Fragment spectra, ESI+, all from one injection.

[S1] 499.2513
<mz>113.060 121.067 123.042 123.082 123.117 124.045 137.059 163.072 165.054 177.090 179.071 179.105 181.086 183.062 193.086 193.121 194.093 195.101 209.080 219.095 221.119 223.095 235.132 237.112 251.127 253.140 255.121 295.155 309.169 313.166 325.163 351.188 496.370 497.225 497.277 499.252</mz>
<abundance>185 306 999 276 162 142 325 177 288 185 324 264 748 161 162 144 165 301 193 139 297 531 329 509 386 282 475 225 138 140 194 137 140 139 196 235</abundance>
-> Fragments with one fitting formula: 123.117 C9H15+, 113.060 C6H9O2+. No confident formula. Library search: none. RT 6.2 min.

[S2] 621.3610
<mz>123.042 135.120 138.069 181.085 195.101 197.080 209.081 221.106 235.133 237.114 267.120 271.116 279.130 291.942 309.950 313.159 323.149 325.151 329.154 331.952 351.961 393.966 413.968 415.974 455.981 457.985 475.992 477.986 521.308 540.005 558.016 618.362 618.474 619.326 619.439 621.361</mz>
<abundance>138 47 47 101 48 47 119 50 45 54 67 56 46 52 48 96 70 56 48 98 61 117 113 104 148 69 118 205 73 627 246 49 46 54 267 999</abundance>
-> Best ion formula, uncertain: C34H53O10+. The call may need more than this one scan. Much of the strong signal is not assigned to this ion. RT 6.3 min.

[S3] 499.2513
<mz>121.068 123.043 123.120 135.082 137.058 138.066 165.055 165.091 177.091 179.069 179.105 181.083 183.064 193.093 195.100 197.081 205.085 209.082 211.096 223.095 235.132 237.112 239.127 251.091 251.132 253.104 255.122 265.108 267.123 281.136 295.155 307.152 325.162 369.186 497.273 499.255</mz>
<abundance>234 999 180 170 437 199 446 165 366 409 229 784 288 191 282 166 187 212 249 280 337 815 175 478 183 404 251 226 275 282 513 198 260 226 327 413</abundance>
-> Ranked ion formulas (unconfirmed): C23H40NaO10+ 0.13. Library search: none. RT 6.5 min.

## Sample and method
MS platform: impact HD
Method: LC-MS/MS, Bruker impact HD
Run type: blank
Study: Metabolomic fungi samples grown on a Cheerios-based medium
Repository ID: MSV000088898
